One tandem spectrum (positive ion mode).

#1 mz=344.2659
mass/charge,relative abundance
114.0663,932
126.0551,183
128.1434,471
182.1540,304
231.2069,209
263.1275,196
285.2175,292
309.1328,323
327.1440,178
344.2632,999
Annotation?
Low-mass fragments fit 128.1434 C8H18N+, 126.0551 C6H8NO2+, 114.0663 C4H8N3O+. Eluted at 335 s.

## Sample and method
Source given for the study: environmental samples
Instrument: Q Exactive
Study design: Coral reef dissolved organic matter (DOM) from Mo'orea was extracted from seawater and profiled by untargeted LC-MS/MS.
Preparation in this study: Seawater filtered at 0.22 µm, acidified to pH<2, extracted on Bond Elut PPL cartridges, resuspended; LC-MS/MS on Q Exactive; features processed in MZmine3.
Material: seawater DOM (PPL extract)
Method: Q Exactive LC-MS/MS, PPL extract
Setting: coral reef, Mo'orea
Title: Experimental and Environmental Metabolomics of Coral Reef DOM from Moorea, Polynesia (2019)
